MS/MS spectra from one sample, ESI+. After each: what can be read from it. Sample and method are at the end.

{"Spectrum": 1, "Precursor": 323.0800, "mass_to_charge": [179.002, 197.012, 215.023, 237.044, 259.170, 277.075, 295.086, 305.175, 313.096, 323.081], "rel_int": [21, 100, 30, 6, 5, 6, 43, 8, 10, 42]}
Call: Likely metal adduct ion. Confidence 0.71. RT 462 s.

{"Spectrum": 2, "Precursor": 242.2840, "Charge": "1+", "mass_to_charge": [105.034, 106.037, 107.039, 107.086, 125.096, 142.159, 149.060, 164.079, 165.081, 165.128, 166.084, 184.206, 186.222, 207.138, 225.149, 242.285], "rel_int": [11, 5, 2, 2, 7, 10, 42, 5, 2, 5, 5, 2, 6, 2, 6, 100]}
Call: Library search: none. No confident formula. Mass differences fit C4H8 to 186.222. Low-mass fragments fit 142.159 C9H20N+. RT 462 s.

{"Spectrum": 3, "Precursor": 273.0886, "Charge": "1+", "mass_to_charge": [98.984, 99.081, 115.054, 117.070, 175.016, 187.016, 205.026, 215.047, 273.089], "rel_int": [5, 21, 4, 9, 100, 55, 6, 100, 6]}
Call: Tentative composition C12H18O5P+. Confidence 0.78. RT 463 s.
Fragment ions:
- 273.089 C12H18O5P+ (precursor)
- 215.047 C9H12O4P+ (C3H6O lost)
- 205.026 C7H10O5P+ (C5H8 lost)
- 187.016 C7H8O4P+ (C5H10O lost)
- 175.016 C6H8O4P+ (C6H10O lost)
- 117.070 C9H9+
- 115.054 C9H7+
- 99.081 C6H11O+
- 98.984 H4O4P+

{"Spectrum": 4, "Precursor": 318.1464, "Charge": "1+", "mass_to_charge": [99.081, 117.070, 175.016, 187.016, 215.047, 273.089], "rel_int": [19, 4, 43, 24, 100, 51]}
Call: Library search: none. Formula candidates: C14H25NO5P+ (95% of fragment height); C19H21NNaO2+ (97% of fragment height). If right, neutral C14H24NO5P, [M+H]+. Assuming C14H25NO5P+: main product ions: 273.089 C12H18O5P+, 215.047 C9H12O4P+, 187.016 C7H8O4P+, 175.016 C6H8O4P+, 117.070 C9H9+, 99.081 C6H11O+. Mass differences fit C2H7N to 273.089. RT 463 s.

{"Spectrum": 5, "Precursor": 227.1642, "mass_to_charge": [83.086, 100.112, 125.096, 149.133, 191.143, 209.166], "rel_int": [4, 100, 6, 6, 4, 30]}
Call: Likely formula C13H22O3 ([M+H]+, ion C13H23O3+). Some main peaks are unassigned, so the spectrum may be mixed. RT 464 s.

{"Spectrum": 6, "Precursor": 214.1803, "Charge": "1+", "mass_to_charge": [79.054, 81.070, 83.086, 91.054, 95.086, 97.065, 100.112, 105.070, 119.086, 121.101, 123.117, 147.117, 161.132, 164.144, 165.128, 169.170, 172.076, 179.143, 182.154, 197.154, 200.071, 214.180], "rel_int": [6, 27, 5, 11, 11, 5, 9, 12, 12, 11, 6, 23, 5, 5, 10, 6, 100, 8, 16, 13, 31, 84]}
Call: Likely formula C12H23NO2 ([M+H]+, ion C12H24NO2+). Confidence 0.87. RT 467 s.
Fragment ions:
- 214.180 C12H24NO2+ (precursor)
- 197.154 C12H21O2+ (NH3 lost)
- 182.154 C11H20NO+ (CH4O lost)
- 179.143 C12H19O+ (H2O + NH3 lost)
- 165.128 C11H17O+ (CH7NO lost)
- 164.144 C11H18N+ (CH6O2 lost)
- 161.132 C12H17+ (2 H2O + NH3 lost)
- 147.117 C11H15+ (CH9NO2 lost)
- 123.117 C9H15+ (C3H9NO2 lost)
- 121.101 C9H13+ (C3H11NO2 lost)
- 119.086 C9H11+ (C3H13NO2 lost)
- 105.070 C8H9+
- 100.112 C6H14N+
- 97.065 C6H9O+
- 95.086 C7H11+
- 91.054 C7H7+
- 83.086 C6H11+
- 81.070 C6H9+
- 79.054 C6H7+

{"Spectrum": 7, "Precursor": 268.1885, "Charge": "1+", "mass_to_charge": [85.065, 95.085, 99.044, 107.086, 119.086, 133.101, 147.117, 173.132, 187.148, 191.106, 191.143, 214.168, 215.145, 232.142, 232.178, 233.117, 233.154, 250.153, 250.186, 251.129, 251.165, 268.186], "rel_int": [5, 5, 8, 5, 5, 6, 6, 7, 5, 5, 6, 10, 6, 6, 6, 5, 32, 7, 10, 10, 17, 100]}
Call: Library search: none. No confident formula. Low-mass fragments fit 85.065 C5H9O+. RT 467 s.

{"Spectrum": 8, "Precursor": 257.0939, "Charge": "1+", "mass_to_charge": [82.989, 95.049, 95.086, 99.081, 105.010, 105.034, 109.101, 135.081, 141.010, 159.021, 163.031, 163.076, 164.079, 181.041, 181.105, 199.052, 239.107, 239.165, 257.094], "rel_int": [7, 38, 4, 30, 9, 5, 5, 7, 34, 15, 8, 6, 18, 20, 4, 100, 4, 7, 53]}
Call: Tentative composition C14H18KO2+. Another ion of the same compound would help confirm this. Confidence 0.51. RT 470 s.
Fragment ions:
- 257.094 C14H18KO2+ (precursor)
- 199.052 C11H12KO+ (C3H6O lost)
- 181.041 C11H10K+ (C3H8O2 lost)
- 163.076 C10H11O2+ (C4H7K lost)
- 159.021 C8H8KO+ (C6H10O lost)
- 141.010 C8H6K+
- 135.081 C9H11O+
- 109.101 C8H13+
- 105.034 C7H5O+
- 105.010 C5H6K+
- 99.081 C6H11O+
- 95.086 C7H11+
- 95.049 C6H7O+
- 82.989 C2H4KO+

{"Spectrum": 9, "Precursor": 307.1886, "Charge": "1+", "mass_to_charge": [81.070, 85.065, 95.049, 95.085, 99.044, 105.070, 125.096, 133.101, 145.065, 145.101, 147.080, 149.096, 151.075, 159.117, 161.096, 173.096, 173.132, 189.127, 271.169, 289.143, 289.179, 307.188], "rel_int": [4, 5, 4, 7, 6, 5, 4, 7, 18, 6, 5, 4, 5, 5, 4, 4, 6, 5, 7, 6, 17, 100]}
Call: Tentative composition C16H28NaO4+. Another ion of the same compound would help confirm this. Confidence 0.66. RT 470 s.
Fragment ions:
- 307.188 C16H28NaO4+ (precursor)
- 189.127 C13H17O+
- 173.132 C13H17+
- 161.096 C11H13O+
- 159.117 C12H15+
- 151.075 C9H11O2+
- 149.096 C10H13O+
- 147.080 C10H11O+
- 145.101 C11H13+
- 145.065 C10H9O+
- 133.101 C10H13+
- 125.096 C8H13O+
- 105.070 C8H9+
- 99.044 C5H7O2+
- 95.085 C7H11+
- 95.049 C6H7O+
- 85.065 C5H9O+
- 81.070 C6H9+

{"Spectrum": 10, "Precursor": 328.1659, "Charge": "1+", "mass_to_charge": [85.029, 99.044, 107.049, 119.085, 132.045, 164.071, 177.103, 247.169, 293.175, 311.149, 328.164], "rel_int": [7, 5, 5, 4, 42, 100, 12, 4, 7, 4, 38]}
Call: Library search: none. Formula candidates: C18H22N3O3+ (71% of fragment height). If right, neutral C18H21N3O3, [M+H]+. Assuming C18H22N3O3+: fragments: 177.103 C10H13N2O+, 164.071 C9H10NO2+, 132.045 C8H6NO+, 119.085 C9H11+, 107.049 C7H7O+, 99.044 C5H7O2+, 85.029 C4H5O2+. RT 471 s.

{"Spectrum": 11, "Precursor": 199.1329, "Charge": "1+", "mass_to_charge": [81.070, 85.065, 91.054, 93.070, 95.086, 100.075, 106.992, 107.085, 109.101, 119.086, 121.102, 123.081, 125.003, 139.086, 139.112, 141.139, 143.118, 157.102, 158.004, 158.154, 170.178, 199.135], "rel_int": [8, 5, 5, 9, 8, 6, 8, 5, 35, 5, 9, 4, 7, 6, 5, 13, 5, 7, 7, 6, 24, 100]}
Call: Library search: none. No confident formula. Mass differences fit C2H4O2 to 139.112. Low-mass fragments fit 143.118 C7H15N2O+, 141.139 C8H17N2+, 139.112 C9H15O+, 139.086 C7H11N2O+, 123.081 C8H11O+, 121.102 C9H13+, 109.101 C8H13+, 107.085 C8H11+, 95.086 C7H11+, 93.070 C7H9+, 85.065 C5H9O+, 81.070 C6H9+. RT 473 s.

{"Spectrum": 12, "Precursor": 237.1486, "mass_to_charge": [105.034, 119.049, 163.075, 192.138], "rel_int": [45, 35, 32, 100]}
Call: Likely formula C14H20O3 ([M+H]+, ion C14H21O3+). Likely class: Benzene and substituted derivatives. Confidence 0.99. RT 475 s.
Fragment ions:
- 163.075 C10H11O2+ (C4H10O lost)
- 119.049 C8H7O+
- 105.034 C7H5O+

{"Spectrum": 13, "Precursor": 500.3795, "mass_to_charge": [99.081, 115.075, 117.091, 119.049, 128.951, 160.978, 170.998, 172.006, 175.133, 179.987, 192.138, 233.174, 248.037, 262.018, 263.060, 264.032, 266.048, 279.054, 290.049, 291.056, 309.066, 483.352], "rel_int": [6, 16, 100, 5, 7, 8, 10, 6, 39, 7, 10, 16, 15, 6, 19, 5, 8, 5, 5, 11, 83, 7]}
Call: Likely PPG (8), CC(O)COC(C)COC(C)COC(C)COC(C)COC(C)COC(C)COC(C)CO or a close isomer (C24H50O9, [M+NH4]+). Likely class: Organooxygen compounds. Confidence 0.82. RT 477 s.
Possible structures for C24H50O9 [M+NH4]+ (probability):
- PPG (8), CC(O)COC(C)COC(C)COC(C)COC(C)COC(C)COC(C)COC(C)CO (0.39)
- other (0.61)
Fragment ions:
- 483.352 C24H51O9+ (NH3 lost)
- 233.174 C12H25O4+
- 192.138 C12H18NO+
- 175.133 C9H19O3+
- 119.049 C8H7O+
- 117.091 C6H13O2+
- 115.075 C6H11O2+
- 99.081 C6H11O+

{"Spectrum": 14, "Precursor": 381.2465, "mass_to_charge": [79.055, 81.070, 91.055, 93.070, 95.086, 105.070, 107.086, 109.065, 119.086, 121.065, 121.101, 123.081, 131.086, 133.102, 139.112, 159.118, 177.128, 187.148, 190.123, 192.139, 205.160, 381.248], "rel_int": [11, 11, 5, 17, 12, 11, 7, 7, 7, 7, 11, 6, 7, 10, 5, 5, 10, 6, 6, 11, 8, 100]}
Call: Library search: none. Formula candidates: C22H37O3S+ (77% of fragment height). Low-mass fragments fit 139.112 C9H15O+, 133.102 C10H13+, 131.086 C10H11+, 123.081 C8H11O+, 121.101 C9H13+, 121.065 C8H9O+, 109.065 C7H9O+, 107.086 C8H11+, 105.070 C8H9+, 95.086 C7H11+, 93.070 C7H9+, 91.055 C7H7+, 81.070 C6H9+, 79.055 C6H7+. Often a marker: 91.055 (benzyl or tropylium); isomers are possible. RT 481 s.

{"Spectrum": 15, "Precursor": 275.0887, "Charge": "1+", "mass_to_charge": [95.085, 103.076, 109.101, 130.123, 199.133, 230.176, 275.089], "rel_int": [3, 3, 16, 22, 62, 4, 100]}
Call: The ion is C13H16NaO5+. Another ion of the same compound would help confirm this. RT 482 s.

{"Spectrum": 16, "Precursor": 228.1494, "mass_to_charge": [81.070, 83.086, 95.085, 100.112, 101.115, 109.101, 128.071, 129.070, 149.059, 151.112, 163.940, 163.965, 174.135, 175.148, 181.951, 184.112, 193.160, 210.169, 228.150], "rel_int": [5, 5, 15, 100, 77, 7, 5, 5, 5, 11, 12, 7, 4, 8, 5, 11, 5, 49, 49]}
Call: Tentative composition C14H18N3+. This scan alone may not settle the call. RT 482 s.

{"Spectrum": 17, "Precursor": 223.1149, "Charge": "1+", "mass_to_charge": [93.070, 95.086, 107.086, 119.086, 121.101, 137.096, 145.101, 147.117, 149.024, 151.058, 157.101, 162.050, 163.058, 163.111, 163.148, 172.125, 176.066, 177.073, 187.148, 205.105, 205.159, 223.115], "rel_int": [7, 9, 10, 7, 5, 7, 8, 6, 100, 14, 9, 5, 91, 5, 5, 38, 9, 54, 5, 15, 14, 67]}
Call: The ion is C13H19OS+. This scan alone may not settle the call. Confidence 0.95. RT 486 s.
Fragment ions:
- 223.115 C13H19OS+ (precursor)
- 205.105 C13H17S+ (H2O lost)
- 177.073 C11H13S+ (C2H6O lost)
- 172.125 C13H16+•
- 163.148 C12H19+ (COS lost)
- 163.111 C11H15O+ (C2H4S lost)
- 163.058 C10H11S+ (C3H8O lost)
- 157.101 C12H13+ (CH6OS lost)
- 151.058 C9H11S+ (C4H8O lost)
- 147.117 C11H15+ (C2H4OS lost)
- 145.101 C11H13+ (C2H6OS lost)
- 137.096 C9H13O+ (C4H6S lost)
- 121.101 C9H13+
- 119.086 C9H11+
- 107.086 C8H11+
- 95.086 C7H11+
- 93.070 C7H9+

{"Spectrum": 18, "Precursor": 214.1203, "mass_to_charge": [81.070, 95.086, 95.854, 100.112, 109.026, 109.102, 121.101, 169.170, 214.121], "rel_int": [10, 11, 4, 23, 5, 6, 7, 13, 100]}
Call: Tentative composition C12H17NNaO+. This scan alone may not settle the call. Confidence 0.79. RT 489 s.
Fragment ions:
- 214.121 C12H17NNaO+ (precursor)
- 121.101 C9H13+ (C3H4NNaO lost)
- 109.102 C8H13+
- 100.112 C6H14N+
- 95.086 C7H11+
- 81.070 C6H9+

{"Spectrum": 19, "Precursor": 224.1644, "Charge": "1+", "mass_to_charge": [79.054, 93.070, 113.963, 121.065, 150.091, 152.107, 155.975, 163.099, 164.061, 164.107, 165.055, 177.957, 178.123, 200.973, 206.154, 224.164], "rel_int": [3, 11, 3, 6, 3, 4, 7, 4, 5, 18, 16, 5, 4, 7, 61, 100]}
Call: Likely formula C13H21NO2 ([M+H]+, ion C13H22NO2+). Confidence 0.83. RT 490 s.
Fragment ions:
- 224.164 C13H22NO2+ (precursor)
- 206.154 C13H20NO+ (H2O lost)
- 178.123 C11H16NO+ (C2H6O lost)
- 164.107 C10H14NO+ (C3H8O lost)
- 152.107 C9H14NO+ (C4H8O lost)
- 150.091 C9H12NO+ (C4H10O lost)
- 121.065 C8H9O+
- 93.070 C7H9+
- 79.054 C6H7+

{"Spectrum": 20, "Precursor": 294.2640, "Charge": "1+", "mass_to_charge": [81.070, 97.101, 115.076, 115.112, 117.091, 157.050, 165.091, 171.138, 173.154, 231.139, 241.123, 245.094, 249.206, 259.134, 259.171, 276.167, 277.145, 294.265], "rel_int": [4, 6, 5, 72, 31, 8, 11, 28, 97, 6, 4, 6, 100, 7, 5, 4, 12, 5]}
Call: Likely formula C15H32O4 ([M+NH4]+, ion C15H36NO4+). Confidence 0.89. RT 493 s.
Possible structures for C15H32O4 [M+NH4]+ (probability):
- 1-[2-[2-(2-ethoxypropoxy)propoxy]propoxy]butane, CCCCOCC(C)OCC(C)OCC(C)OCC (0.11)
- other (0.89)
Fragment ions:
- 294.265 C15H36NO4+ (precursor)
- 249.206 C13H29O4+ (C2H7N lost)
- 117.091 C6H13O2+
- 115.112 C7H15O+
- 115.076 C6H11O2+
- 97.101 C7H13+
- 81.070 C6H9+

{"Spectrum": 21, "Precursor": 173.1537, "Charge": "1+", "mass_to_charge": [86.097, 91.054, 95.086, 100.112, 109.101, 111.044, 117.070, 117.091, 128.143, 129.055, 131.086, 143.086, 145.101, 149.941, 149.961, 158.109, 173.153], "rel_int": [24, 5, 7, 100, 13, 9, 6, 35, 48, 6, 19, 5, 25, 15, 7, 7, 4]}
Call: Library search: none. No confident formula. Mass differences fit C4H8 to 117.091. Low-mass fragments fit 128.143 C8H18N+, 117.091 C6H13O2+, 100.112 C6H14N+. RT 493 s.

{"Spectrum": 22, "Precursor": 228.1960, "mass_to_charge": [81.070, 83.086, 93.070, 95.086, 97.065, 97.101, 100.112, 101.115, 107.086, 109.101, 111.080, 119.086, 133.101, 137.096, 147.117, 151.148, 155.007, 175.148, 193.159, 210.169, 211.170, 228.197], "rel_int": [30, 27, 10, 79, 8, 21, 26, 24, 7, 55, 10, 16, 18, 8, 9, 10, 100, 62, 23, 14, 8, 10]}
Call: Likely formula C13H25NO2 ([M+H]+, ion C13H26NO2+). Likely class: Fatty Acyls. Confidence 0.94. RT 494 s.
Possible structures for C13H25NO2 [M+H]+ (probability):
- 13-aminotridec-8-enoic acid, NCCCCC=CCCCCCCC(=O)O (0.38)
- other (0.62)
Fragment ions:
- 228.197 C13H26NO2+ (precursor)
- 211.170 C13H23O2+ (NH3 lost)
- 193.159 C13H21O+ (H2O + NH3 lost)
- 175.148 C13H19+ (2 H2O + NH3 lost)
- 151.148 C11H19+ (C2H7NO2 lost)
- 147.117 C11H15+ (C2H11NO2 lost)
- 133.101 C10H13+ (C3H13NO2 lost)
- 119.086 C9H11+
- 111.080 C7H11O+
- 109.101 C8H13+
- 107.086 C8H11+
- 100.112 C6H14N+
- 97.101 C7H13+
- 97.065 C6H9O+
- 95.086 C7H11+
- 93.070 C7H9+
- 83.086 C6H11+
- 81.070 C6H9+

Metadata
Source given for the study: environmental samples
Acquired on: Q Exactive
Sample: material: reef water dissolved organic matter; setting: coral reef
Project: Moorea2021 Diel PearlJam Recharge
Repository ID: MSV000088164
